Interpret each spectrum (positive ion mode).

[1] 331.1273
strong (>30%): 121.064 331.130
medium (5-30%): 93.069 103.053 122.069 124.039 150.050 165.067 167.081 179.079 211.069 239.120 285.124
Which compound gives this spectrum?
[M+H]+ of C17H18N2O5; best candidate, uncertain: Miraxanthin-III, O=C(O)C1=CC(=CC=NCCc2ccc(O)cc2)CC(C(=O)O)N1. tR 2.4 min.
Fragment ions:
  m/z 93.069 C7H9+
  m/z 103.053 C8H7+
  m/z 121.064 C8H9O+
  m/z 124.039 C6H6NO2+
  m/z 167.081 C8H11N2O2+ loss of C9H8O3
  m/z 179.079 C9H11N2O2+ loss of C8H8O3
  m/z 211.069 C9H11N2O4+ loss of C8H8O
  m/z 285.124 C16H17N2O3+ loss of CH2O2
  m/z 331.130 precursor
Ranked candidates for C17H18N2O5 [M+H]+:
  Miraxanthin-III, O=C(O)C1=CC(=CC=NCCc2ccc(O)cc2)CC(C(=O)O)N1, p=70%
  something else, p=30%

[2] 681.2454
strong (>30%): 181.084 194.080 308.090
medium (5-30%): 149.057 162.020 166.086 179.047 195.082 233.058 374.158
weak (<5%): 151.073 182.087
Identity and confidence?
No confident formula. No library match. tR 3.5 min.

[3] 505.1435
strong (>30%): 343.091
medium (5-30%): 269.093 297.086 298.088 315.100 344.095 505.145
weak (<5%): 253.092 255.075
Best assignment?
Ion C23H25N2O11+, likely [M+H]+ of C23H24N2O11; structure open. tR 2.3 min.
Fragment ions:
  m/z 253.092 C9H17O8+
  m/z 255.075 C14H11N2O3+
  m/z 297.086 C16H13N2O4+
  m/z 343.091 C17H15N2O6+ loss of C6H10O5
  m/z 505.145 precursor
Ranked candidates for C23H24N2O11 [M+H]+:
  O=C(O)c1cc(C=CN2CCc3cc(OC4OC(CO)C(O)C(O)C4O)c(O)cc32)cc(C(=O)O)n1, p=11%
  O=C(O)c1cc(C=CN2c3cc(O)c(OC4OC(CO)C(O)C(O)C4O)cc3CC2C(=O)O)ccn1, p=10%
  something else, p=79%

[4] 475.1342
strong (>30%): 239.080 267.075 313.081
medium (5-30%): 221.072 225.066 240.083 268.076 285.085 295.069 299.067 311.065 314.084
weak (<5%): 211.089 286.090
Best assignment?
Ion C22H23N2O10+, likely [M+H]+ of C22H22N2O10; structure open. tR 3.5 min.
Fragment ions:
  m/z 211.089 C6H15N2O6+
  m/z 225.066 C13H9N2O2+
  m/z 239.080 C14H11N2O2+
  m/z 267.075 C15H11N2O3+
  m/z 285.085 C15H13N2O4+ loss of C7H10O6
  m/z 295.069 C16H11N2O4+ loss of C6H12O6
  m/z 313.081 C16H13N2O5+ loss of C6H10O5
Ranked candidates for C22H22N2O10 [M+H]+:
  O=C(O)c1cc(C=Cn2ccc3c(O)c(OC4OC(CO)C(O)C(O)C4O)c(O)cc32)ccn1 (in silico), p=12%
  O=C(O)c1cc(C=Cn2ccc3cc(OC4OC(CO)C(O)C(O)C4O)c(O)c(O)c32)ccn1 (in silico), p=3%
  something else, p=85%

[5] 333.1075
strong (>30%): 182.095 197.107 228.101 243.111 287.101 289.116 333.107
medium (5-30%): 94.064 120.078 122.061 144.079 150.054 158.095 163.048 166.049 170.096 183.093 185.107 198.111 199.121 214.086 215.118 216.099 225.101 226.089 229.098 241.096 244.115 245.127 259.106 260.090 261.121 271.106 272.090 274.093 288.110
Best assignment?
Best ion formula, uncertain: C16H17N2O6+. tR 0.5 min.
Fragment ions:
  m/z 94.064 C6H8N+
  m/z 120.078 C8H10N+
  m/z 144.079 C10H10N+ loss of C6H7NO6
  m/z 150.054 C8H8NO2+ loss of C8H9NO4
  m/z 158.095 C11H12N+ loss of C5H5NO6
  m/z 163.048 C8H7N2O2+ loss of C8H10O4
  m/z 166.049 C8H8NO3+ loss of C8H9NO3
  m/z 170.096 C12H12N+ loss of C4H5NO6
  m/z 182.095 C13H12N+ loss of C3H5NO6
  m/z 185.107 C12H13N2+ loss of C4H4O6
  m/z 197.107 C13H13N2+ loss of C3H4O6
  m/z 199.121 C13H15N2+ loss of C3H2O6
  m/z 214.086 C13H12NO2+ loss of C3H5NO4
  m/z 215.118 C13H15N2O+ loss of C3H2O5
  m/z 216.099 C13H14NO2+ loss of C3H3NO4
  m/z 225.101 C14H13N2O+ loss of C2H4O5
  m/z 228.101 C14H14NO2+ loss of C2H3NO4
  m/z 229.098 C13H13N2O2+ loss of C3H4O4
  m/z 241.096 C14H13N2O2+ loss of C2H4O4
  m/z 243.111 C14H15N2O2+ loss of C2H2O4
  m/z 245.127 C14H17N2O2+ loss of C2O4
  m/z 259.106 C14H15N2O3+ loss of C2H2O3
  m/z 260.090 C14H14NO4+ loss of C2H3NO2
  m/z 261.121 C14H17N2O3+ loss of C2O3
  m/z 271.106 C15H15N2O3+ loss of CH2O3
  m/z 272.090 C15H14NO4+ loss of CH3NO2
  m/z 287.101 C15H15N2O4+ loss of CH2O2
  m/z 289.116 C15H17N2O4+ loss of CO2
  m/z 333.107 precursor

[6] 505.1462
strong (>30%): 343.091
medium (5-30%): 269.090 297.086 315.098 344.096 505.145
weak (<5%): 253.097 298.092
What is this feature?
Ion C23H25N2O11+, likely [M+H]+ of C23H24N2O11; structure open. tR 2.3 min.
Fragment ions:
  m/z 269.090 C15H13N2O3+
  m/z 297.086 C16H13N2O4+
  m/z 298.092 C13H16NO7+
  m/z 343.091 C17H15N2O6+ loss of C6H10O5
  m/z 505.145 precursor
Ranked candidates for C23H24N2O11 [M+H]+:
  O=C(O)c1cc(C=CN2CCc3cc(OC4OC(CO)C(O)C(O)C4O)c(O)cc32)cc(C(=O)O)n1, p=11%
  O=C(O)c1cc(C=CN2c3cc(O)c(OC4OC(CO)C(O)C(O)C4O)cc3CC2C(=O)O)ccn1, p=10%
  something else, p=79%

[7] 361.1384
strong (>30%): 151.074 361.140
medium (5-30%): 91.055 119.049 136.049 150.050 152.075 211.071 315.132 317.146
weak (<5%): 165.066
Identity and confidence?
Ion C18H21N2O6+, likely [M+H]+ of C18H20N2O6; structure open. Class: Phenols. tR 2.9 min.
Fragment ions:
  m/z 91.055 C7H7+
  m/z 119.049 C8H7O+
  m/z 151.074 C9H11O2+
  m/z 165.066 C8H9N2O2+ loss of C10H12O4
  m/z 211.071 C9H11N2O4+ loss of C9H10O2
  m/z 315.132 C17H19N2O4+ loss of CH2O2
  m/z 317.146 C17H21N2O4+ loss of CO2
  m/z 361.140 precursor
Ranked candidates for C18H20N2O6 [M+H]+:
  betaxanthin, COc1cc(CCNC=CC2=CC(C(=O)O)=NC(C(=O)O)C2)ccc1O, p=48%
  something else, p=52%

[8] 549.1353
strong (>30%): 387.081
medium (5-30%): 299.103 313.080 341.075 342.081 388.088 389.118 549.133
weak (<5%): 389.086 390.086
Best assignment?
Ion C24H25N2O13+, likely [M+H]+ of C24H24N2O13; structure open. tR 2.1 min.
Fragment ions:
  m/z 313.080 C16H13N2O5+
  m/z 341.075 C17H13N2O6+
  m/z 342.081 C14H16NO9+
  m/z 387.081 C18H15N2O8+ loss of C6H10O5
  m/z 549.133 precursor
Ranked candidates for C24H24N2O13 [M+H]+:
  Neobetanin, O=C(O)c1cc(C=CN2c3cc(O)c(OC4OC(CO)C(O)C(O)C4O)cc3CC2C(=O)O)cc(C(=O)O)n1, p=42%
  something else, p=58%

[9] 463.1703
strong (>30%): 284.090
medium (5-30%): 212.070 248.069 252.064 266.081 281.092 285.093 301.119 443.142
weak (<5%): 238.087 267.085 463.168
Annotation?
Precursor loses C6H10O5 to 301.119. Ranked ion formulas (unconfirmed): C22H27N2O9+ 0.15. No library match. tR 1.5 min.

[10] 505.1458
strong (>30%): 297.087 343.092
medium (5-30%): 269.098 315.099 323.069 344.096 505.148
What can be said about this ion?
Ion C23H25N2O11+, likely [M+H]+ of C23H24N2O11; structure open. tR 3.1 min.
Fragment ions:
  m/z 343.092 C17H15N2O6+ loss of C6H10O5
Ranked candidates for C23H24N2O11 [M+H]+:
  O=C(O)c1cc(C=CN2CCc3cc(OC4OC(CO)C(O)C(O)C4O)c(O)cc32)cc(C(=O)O)n1, p=11%
  O=C(O)c1cc(C=CN2c3cc(O)c(OC4OC(CO)C(O)C(O)C4O)cc3CC2C(=O)O)ccn1, p=10%
  something else, p=79%

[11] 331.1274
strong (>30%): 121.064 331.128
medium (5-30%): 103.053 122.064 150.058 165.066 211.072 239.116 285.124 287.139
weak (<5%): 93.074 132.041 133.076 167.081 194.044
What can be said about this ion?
[M+H]+ of C17H18N2O5; best candidate, uncertain: Miraxanthin-III, O=C(O)C1=CC(=CC=NCCc2ccc(O)cc2)CC(C(=O)O)N1. tR 2.4 min.
Fragment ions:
  m/z 103.053 C8H7+
  m/z 121.064 C8H9O+
  m/z 133.076 C8H9N2+ loss of C9H10O5
  m/z 165.066 C8H9N2O2+ loss of C9H10O3
  m/z 167.081 C8H11N2O2+ loss of C9H8O3
  m/z 194.044 C9H8NO4+ loss of C8H11NO
  m/z 211.072 C9H11N2O4+ loss of C8H8O
  m/z 239.116 C15H15N2O+ loss of C2H4O4
  m/z 285.124 C16H17N2O3+ loss of CH2O2
  m/z 287.139 C16H19N2O3+ loss of CO2
  m/z 331.128 precursor
Ranked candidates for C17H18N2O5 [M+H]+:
  Miraxanthin-III, O=C(O)C1=CC(=CC=NCCc2ccc(O)cc2)CC(C(=O)O)N1, p=70%
  something else, p=30%

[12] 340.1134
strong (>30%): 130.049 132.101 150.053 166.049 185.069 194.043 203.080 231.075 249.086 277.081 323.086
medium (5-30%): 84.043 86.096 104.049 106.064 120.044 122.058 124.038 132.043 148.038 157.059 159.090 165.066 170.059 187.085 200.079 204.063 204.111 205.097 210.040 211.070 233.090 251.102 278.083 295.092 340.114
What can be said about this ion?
[M+H]+ of C14H17N3O7; best candidate, uncertain: Vulgaxanthin I, NC(=O)CCC(N=CC=C1C=C(C(=O)O)NC(C(=O)O)C1)C(=O)O. Class: Carboxylic acids and derivatives. tR 0.3 min.
Fragment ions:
  m/z 84.043 C4H6NO+
  m/z 86.096 C5H12N+
  m/z 104.049 C7H6N+
  m/z 106.064 C7H8N+
  m/z 120.044 C7H6NO+
  m/z 122.058 C7H8NO+
  m/z 124.038 C6H6NO2+
  m/z 130.049 C5H8NO3+
  m/z 132.043 C8H6NO+
  m/z 132.101 C6H14NO2+
  m/z 148.038 C8H6NO2+ loss of C6H12N2O5
  m/z 150.053 C8H8NO2+ loss of C6H10N2O5
  m/z 157.059 C6H9N2O3+ loss of C8H9NO4
  m/z 159.090 C10H11N2+ loss of C4H7NO7
  m/z 165.066 C8H9N2O2+ loss of C6H9NO5
  m/z 166.049 C8H8NO3+ loss of C6H10N2O4
  m/z 170.059 C11H8NO+ loss of C3H10N2O6
  m/z 185.069 C11H9N2O+ loss of C3H9NO6
  m/z 187.085 C11H11N2O+ loss of C3H7NO6
  m/z 194.043 C9H8NO4+ loss of C5H10N2O3
  m/z 203.080 C11H11N2O2+ loss of C3H7NO5
  m/z 204.063 C11H10NO3+ loss of C3H8N2O4
  m/z 204.111 C11H14N3O+ loss of C3H4O6
  m/z 205.097 C11H13N2O2+ loss of C3H5NO5
  m/z 210.040 C9H8NO5+ loss of C5H10N2O2
  m/z 211.070 C9H11N2O4+ loss of C5H7NO3
  m/z 231.075 C12H11N2O3+ loss of C2H7NO4
  m/z 233.090 C12H13N2O3+ loss of C2H5NO4
  m/z 249.086 C12H13N2O4+ loss of C2H5NO3
  m/z 251.102 C12H15N2O4+ loss of C2H3NO3
  m/z 277.081 C13H13N2O5+ loss of CH5NO2
  m/z 295.092 C13H15N2O6+ loss of CH3NO
  m/z 323.086 C14H15N2O7+ loss of NH3
  m/z 340.114 precursor
Ranked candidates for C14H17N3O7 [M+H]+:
  Vulgaxanthin I, NC(=O)CCC(N=CC=C1C=C(C(=O)O)NC(C(=O)O)C1)C(=O)O, p=55%
  NC(CCC(=O)NC=CC1=CC(C(=O)O)=NC(C(=O)O)C1)C(=O)O, p=12%
  something else, p=33%

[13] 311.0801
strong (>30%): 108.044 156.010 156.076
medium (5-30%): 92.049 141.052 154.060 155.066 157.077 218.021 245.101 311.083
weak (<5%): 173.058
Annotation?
Likely Sulfadimethoxine, COc1cc(NS(=O)(=O)c2ccc(N)cc2)nc(OC)n1 (C12H14N4O4S, [M+H]+). Class: Benzene and substituted derivatives. tR 4.4 min.
Fragment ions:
  m/z 92.049 C6H6N+ (piece *c1ccc(N)cc1)
  m/z 108.044 C6H6NO+
  m/z 154.060 C6H8N3O2+ (piece *Nc1cc(OC)nc(OC)n1)
  m/z 156.010 C6H6NO2S+ (piece *S(=O)(=O)c1ccc(N)cc1)
  m/z 156.076 C6H10N3O2+ (piece *Nc1cc(OC)nc(OC)n1)
  m/z 218.021 C6H8N3O4S+ (piece *S(=O)(=O)Nc1cc(OC)nc(OC)n1)
  m/z 245.101 C12H13N4O2+ loss of H2O2S
Ranked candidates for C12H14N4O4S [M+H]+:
  Sulfadimethoxine, COc1cc(NS(=O)(=O)c2ccc(N)cc2)nc(OC)n1, p=78%
  sulphamoprine, COc1cc(OC)nc(NS(=O)(=O)c2ccc(N)cc2)n1, p=9%
  Sulfadoxine, COc1ncnc(NS(=O)(=O)c2ccc(N)cc2)c1OC, p=5%
  something else, p=8%

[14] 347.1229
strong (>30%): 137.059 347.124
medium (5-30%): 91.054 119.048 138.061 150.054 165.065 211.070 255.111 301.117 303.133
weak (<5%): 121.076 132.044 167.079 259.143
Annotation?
Likely Miraxanthin V, O=C(O)C1=CC(=CC=NCCc2ccc(O)c(O)c2)CC(C(=O)O)N1 (C17H18N2O6, [M+H]+). tR 1.3 min.
Fragment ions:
  m/z 91.054 C7H7+ benzyl/tropylium
  m/z 119.048 C8H7O+
  m/z 121.076 C7H9N2+
  m/z 132.044 C8H6NO+
  m/z 137.059 C8H9O2+ (piece *CCc1ccc(O)c(O)c1)
  m/z 150.054 C8H8NO2+ loss of C9H11NO4
  m/z 165.065 C8H9N2O2+ loss of C9H10O4
  m/z 167.079 C8H11N2O2+ loss of C9H8O4
  m/z 211.070 C9H11N2O4+ (piece *N=CC=C1C=C(C(=O)O)NC(C(=O)O)C1)
  m/z 255.111 C15H15N2O2+ loss of C2H4O4
  m/z 259.143 C15H19N2O2+ loss of C2O4
  m/z 301.117 C16H17N2O4+ loss of CH2O2
  m/z 303.133 C16H19N2O4+ loss of CO2
  m/z 347.124 precursor
Ranked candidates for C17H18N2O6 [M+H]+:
  Miraxanthin V, O=C(O)C1=CC(=CC=NCCc2ccc(O)c(O)c2)CC(C(=O)O)N1, p=77%
  something else, p=23%

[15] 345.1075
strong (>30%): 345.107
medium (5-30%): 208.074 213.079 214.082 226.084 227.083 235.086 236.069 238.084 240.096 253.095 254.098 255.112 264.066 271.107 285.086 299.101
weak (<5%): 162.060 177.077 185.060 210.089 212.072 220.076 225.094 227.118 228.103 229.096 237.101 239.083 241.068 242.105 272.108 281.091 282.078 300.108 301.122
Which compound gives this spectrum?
Best ion formula, uncertain: C17H17N2O6+. tR 0.8 min.
Fragment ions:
  m/z 185.060 C12H9O2+ loss of C5H8N2O4
  m/z 208.074 C14H10NO+ loss of C3H7NO5
  m/z 210.089 C14H12NO+ loss of C3H5NO5
  m/z 220.076 C15H10NO+ loss of C2H7NO5
  m/z 226.084 C14H12NO2+ loss of C3H5NO4
  m/z 227.118 C14H15N2O+ loss of C3H2O5
  m/z 228.103 C14H14NO2+ loss of C3H3NO4
  m/z 229.096 C13H13N2O2+ loss of C4H4O4
  m/z 235.086 C15H11N2O+ loss of C2H6O5
  m/z 236.069 C15H10NO2+ loss of C2H7NO4
  m/z 237.101 C15H13N2O+ loss of C2H4O5
  m/z 238.084 C15H12NO2+ loss of C2H5NO4
  m/z 241.068 C11H13O6+ loss of C6H4N2
  m/z 253.095 C15H13N2O2+ loss of C2H4O4
  m/z 255.112 C15H15N2O2+ loss of C2H2O4
  m/z 264.066 C16H10NO3+ loss of CH7NO3
  m/z 271.107 C15H15N2O3+ loss of C2H2O3
  m/z 281.091 C16H13N2O3+ loss of CH2O2 + H2O
  m/z 285.086 C15H13N2O4+ loss of C2H4O2
  m/z 299.101 C16H15N2O4+ loss of CH2O2
  m/z 345.107 precursor

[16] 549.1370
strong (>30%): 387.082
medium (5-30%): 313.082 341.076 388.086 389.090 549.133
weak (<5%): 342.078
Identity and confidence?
Ion C24H25N2O13+, likely [M+H]+ of C24H24N2O13; structure open. tR 2.1 min.
Fragment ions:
  m/z 387.082 C18H15N2O8+ loss of C6H10O5
  m/z 549.133 precursor
Ranked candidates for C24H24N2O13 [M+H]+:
  Neobetanin, O=C(O)c1cc(C=CN2c3cc(O)c(OC4OC(CO)C(O)C(O)C4O)cc3CC2C(=O)O)cc(C(=O)O)n1, p=42%
  something else, p=58%

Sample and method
Source given for the study: food metagenome
Instrument: maXis
Extract: ethanol-water
Method: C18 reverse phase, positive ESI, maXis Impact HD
Material: food
Title: GFOP - Food - Plate1-26;28
Keywords: Food, Global FoodOmics, GFOP, Beverage
Repository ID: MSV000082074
